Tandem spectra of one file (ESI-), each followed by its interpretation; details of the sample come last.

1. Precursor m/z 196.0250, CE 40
79.9573 6.1
106.9805 5.0
107.0138 8.2
116.9284 6.2
117.9285 10.3
124.0072 7.1
125.0246 5.8 = C6H5O3- (C2HNO2 lost)
135.0090 33.1
153.0198 10.5 = C7H5O4- (HNCO lost)
160.8927 8.7
177.8953 100.0
178.9030 10.8
181.0018 99.9
196.0265 60.2 = C8H6NO5- (precursor)
Result: Ion C8H6NO5-, likely [M-H]- of C8H7NO5; structure open. Retention 4.5 min.
Chance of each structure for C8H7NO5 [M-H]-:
- 5-Nitrovanillin, COc1cc(C=O)cc([N+](=O)[O-])c1O (40%)
- (4-hydroxy-3-methoxyphenyl)-nitromethanone, COc1cc(C(=O)[N+](=O)[O-])ccc1O (3%)
- something else (57%)

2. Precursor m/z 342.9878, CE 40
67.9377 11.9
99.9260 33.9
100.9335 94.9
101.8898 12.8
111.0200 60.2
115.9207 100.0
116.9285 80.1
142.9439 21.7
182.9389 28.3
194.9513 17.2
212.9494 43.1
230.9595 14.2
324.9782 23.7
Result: Reads as inorganic or metal-containing ion. Retention 4.7 min.

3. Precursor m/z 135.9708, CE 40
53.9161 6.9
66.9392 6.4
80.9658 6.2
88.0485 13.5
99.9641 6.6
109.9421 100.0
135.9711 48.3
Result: Reads as inorganic or metal-containing ion. The spectrum may be mixed. Retention 4.6 min.

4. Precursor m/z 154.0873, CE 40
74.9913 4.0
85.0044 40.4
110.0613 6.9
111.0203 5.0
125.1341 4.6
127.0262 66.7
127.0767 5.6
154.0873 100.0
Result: No formula scored well. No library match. Retention 4.6 min.

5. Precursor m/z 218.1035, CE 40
60.9932 2.6
71.0138 11.8 = C3H3O2- (C6H13NO3 lost)
71.0502 16.9 = C4H7O- (C5H9NO4 lost)
88.0404 100.0 = C3H6NO2- (C6H10O3 lost)
99.0452 4.5 = C5H7O2- (C4H9NO3 lost)
99.9257 6.9
100.9259 3.1
116.9285 21.4
117.9288 14.6
146.0626 10.7
146.0823 57.7 = C6H12NO3- (C3H4O2 lost)
200.8514 41.4
201.8507 4.8
218.1037 37.8 = C9H16NO5- (precursor)
Result: Tentatively pantothenic acid, CC(C)(CO)C(O)C(=O)NCCC(=O)O (C9H17NO5, [M-H]-). Class: Organooxygen compounds. Retention 4.6 min.
Chance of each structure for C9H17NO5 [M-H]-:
- pantothenic acid, CC(C)(CO)C(O)C(=O)NCCC(=O)O (65%)
- CC(C)(CO)C(O)C(=O)OCCC(N)=O (5%)
- something else (30%)

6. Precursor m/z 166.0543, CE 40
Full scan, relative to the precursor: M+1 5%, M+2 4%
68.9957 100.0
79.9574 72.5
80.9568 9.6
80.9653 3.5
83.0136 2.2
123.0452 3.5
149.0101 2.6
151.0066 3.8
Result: Reads as inorganic or metal-containing ion. This scan alone may not settle the call. Retention 4.6 min.

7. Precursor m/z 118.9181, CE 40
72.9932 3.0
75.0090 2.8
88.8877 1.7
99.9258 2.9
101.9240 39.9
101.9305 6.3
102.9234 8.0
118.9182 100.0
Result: Reads as inorganic or metal-containing ion. The spectrum may be mixed. Retention 4.5 min.

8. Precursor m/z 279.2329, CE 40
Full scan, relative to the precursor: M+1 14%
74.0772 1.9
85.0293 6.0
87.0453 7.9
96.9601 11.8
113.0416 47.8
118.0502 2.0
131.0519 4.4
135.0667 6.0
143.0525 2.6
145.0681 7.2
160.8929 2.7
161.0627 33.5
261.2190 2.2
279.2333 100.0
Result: No formula scored well. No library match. Retention 4.5 min.

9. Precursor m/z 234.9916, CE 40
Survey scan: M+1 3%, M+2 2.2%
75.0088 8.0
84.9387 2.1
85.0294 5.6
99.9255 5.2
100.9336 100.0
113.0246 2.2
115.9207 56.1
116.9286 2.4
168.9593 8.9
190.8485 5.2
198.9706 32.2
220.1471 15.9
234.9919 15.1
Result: Reads as metal adduct ion. Retention 4.7 min.

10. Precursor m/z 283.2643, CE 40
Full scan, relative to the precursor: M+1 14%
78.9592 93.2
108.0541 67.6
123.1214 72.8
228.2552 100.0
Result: Best ion formula, uncertain: C18H35O2-. Much of the strong signal is not assigned to this ion. Retention 4.6 min.

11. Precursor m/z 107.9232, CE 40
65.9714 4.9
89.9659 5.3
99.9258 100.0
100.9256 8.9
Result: Reads as inorganic or metal-containing ion. Retention 4.6 min.

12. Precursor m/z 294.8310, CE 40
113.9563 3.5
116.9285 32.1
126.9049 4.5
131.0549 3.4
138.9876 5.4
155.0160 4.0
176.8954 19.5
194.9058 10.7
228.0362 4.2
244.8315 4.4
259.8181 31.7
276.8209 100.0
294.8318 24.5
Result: Reads as inorganic or metal-containing ion. Retention 4.6 min.

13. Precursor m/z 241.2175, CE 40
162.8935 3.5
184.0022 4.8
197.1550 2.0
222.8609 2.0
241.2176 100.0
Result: Ion C15H29O2-, likely [M-H]- of C15H30O2; structure open. Retention 4.5 min.

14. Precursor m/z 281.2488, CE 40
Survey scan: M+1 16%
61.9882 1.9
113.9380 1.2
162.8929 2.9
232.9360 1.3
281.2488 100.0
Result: Composition C18H33O2-; not identified further. Retention 4.7 min.

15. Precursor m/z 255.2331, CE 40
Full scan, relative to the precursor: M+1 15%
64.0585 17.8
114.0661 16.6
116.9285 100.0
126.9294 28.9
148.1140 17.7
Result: Best ion formula, uncertain: C16H31O2-. May be an in-source fragment. Much of the strong signal is not assigned to this ion. Retention 4.6 min.

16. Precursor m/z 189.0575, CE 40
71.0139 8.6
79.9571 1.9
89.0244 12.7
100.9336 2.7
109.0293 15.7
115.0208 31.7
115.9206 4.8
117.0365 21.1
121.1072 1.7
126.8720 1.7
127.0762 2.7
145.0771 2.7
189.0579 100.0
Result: No formula scored well. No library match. Retention 4.6 min.

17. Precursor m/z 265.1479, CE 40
79.9572 3.4
96.9601 97.1 = HO4S- (C12H24 lost)
115.9196 3.0
163.9126 3.0
196.0569 3.0
228.0514 5.9
265.1476 100.0 = C12H25O4S- (precursor)
Result: Ion C12H25O4S-, likely [M-H]- of C12H26O4S; structure open. Class: Organic sulfuric acids and derivatives. Retention 4.5 min.
Chance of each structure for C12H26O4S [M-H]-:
- Dodecyl sulfate, CCCCCCCCCCCCOS(=O)(=O)O (30%)
- dodecan-5-yl hydrogen sulfate, CCCCCCCC(CCCC)OS(=O)(=O)O (5%)
- dodecan-6-yl hydrogen sulfate, CCCCCCC(CCCCC)OS(=O)(=O)O (4%)
- 2-methylundecyl hydrogen sulfate, CCCCCCCCCC(C)COS(=O)(=O)O (4%)
- 7-methylundecyl hydrogen sulfate, CCCCC(C)CCCCCCOS(=O)(=O)O (4%)
- something else (53%)

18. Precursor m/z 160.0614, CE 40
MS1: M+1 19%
72.0456 20.0 = C3H6NO- (C3H4O3 lost)
74.0247 100.0 = C2H4NO2- glycinate
98.0244 4.0
112.0453 4.6
113.9262 18.5
116.0353 32.0 = C4H6NO3- (C2H4O lost)
142.8912 7.5
160.0621 9.0 = C6H10NO4- (precursor)
Result: [M-H]- of C6H11NO4, probably N-acetyl-threonine, CC(=O)NC(C(=O)O)C(C)O. Class: Carboxylic acids and derivatives. Retention 4.5 min.
Chance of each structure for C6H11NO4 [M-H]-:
- N-acetyl-threonine, CC(=O)NC(C(=O)O)C(C)O (81%)
- something else (19%)

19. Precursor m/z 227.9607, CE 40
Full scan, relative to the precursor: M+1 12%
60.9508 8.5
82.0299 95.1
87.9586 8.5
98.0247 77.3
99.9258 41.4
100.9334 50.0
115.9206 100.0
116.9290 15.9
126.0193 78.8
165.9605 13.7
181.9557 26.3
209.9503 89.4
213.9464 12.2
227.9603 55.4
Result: Reads as inorganic or metal-containing ion. Retention 4.6 min.

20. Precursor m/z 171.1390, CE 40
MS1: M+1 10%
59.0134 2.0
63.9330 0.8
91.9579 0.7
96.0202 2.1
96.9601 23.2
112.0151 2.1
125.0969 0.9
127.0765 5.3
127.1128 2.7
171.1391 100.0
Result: Ion C10H19O2-, likely [M-H]- of C10H20O2; structure open. Retention 4.6 min.

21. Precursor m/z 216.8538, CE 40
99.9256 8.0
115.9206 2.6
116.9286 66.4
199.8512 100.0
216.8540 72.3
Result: Reads as inorganic or metal-containing ion. Retention 4.5 min.

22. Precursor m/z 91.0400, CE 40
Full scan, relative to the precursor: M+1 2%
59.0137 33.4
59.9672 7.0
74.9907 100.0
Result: Best ion formula, uncertain: C3H7O3-. Much of the strong signal is not assigned to this ion. Retention 4.6 min.

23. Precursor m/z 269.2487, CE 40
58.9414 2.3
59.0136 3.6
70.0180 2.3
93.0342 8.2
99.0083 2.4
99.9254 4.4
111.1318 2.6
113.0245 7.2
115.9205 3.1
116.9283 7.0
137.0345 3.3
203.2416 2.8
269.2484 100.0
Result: Best ion formula, uncertain: C17H33O2-. Retention 4.5 min.

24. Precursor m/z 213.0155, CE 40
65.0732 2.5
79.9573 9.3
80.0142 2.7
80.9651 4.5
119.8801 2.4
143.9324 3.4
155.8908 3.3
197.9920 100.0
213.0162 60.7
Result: Ion C7H5N2O6-, likely [M-H]- of C7H6N2O6; structure open. Retention 4.5 min.

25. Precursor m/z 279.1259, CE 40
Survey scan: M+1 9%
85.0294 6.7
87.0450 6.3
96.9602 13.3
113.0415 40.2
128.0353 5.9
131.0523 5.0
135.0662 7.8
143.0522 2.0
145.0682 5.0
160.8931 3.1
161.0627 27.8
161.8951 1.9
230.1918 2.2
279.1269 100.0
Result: No formula scored well. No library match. Retention 4.7 min.

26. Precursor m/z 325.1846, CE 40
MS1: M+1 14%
79.9576 1.5
136.8774 1.5
183.0122 35.8 = C8H7O3S- (C10H22 lost)
184.0196 3.4
197.0280 6.2 = C9H9O3S- (C9H20 lost)
212.1066 1.7
325.1850 100.0 = C18H29O3S- (precursor)
Result: Tentatively 4-dodecan-6-ylbenzenesulfonic acid, CCCCCCC(CCCCC)c1ccc(S(=O)(=O)O)cc1 or a related isomer (C18H30O3S, [M-H]-). Retention 4.6 min.
Chance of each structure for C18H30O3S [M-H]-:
- 4-dodecan-3-ylbenzenesulfonic acid, CCCCCCCCCC(CC)c1ccc(S(=O)(=O)O)cc1 (30%)
- 4-dodecan-2-ylbenzenesulfonic acid, CCCCCCCCCCC(C)c1ccc(S(=O)(=O)O)cc1 (9%)
- 4-dodecan-6-ylbenzenesulfonic acid, CCCCCCC(CCCCC)c1ccc(S(=O)(=O)O)cc1 (3%)
- 4-(4,6,8-trimethylnonan-3-yl)benzenesulfonic acid, CCC(c1ccc(S(=O)(=O)O)cc1)C(C)CC(C)CC(C)C (3%)
- something else (55%)

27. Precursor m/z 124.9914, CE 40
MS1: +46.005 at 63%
79.9574 50.0
94.9810 37.0 = CH3O3S- (CH2O lost)
106.9811 11.3 = C2H3O3S- (H2O lost)
124.9914 100.0 = C2H5O4S- (precursor)
Result: [M-H]- of C2H6O4S, probably Isethionic acid, O=S(=O)(O)CCO. Class: Organic sulfonic acids and derivatives. Retention 4.6 min.
Chance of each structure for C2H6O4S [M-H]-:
- Isethionic acid, O=S(=O)(O)CCO (88%)
- something else (12%)

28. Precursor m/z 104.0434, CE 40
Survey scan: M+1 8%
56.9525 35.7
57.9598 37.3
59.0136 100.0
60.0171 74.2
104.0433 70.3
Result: Best ion formula, uncertain: C4H7O3-. What was isolated is the M+1 isotope of that ion. Retention 4.6 min.

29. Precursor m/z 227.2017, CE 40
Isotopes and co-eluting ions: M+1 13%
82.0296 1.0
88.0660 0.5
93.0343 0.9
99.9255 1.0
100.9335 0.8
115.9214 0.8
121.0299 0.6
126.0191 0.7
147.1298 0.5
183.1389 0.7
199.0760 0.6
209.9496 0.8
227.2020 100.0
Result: Ion C14H27O2-, likely [M-H]- of C14H28O2; structure open. Retention 4.5 min.

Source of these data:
Instrument: Thermo Q Exactive HF-X Orbitrap
Method: negative ion data-dependent MS/MS
Run type: pooled QC
Run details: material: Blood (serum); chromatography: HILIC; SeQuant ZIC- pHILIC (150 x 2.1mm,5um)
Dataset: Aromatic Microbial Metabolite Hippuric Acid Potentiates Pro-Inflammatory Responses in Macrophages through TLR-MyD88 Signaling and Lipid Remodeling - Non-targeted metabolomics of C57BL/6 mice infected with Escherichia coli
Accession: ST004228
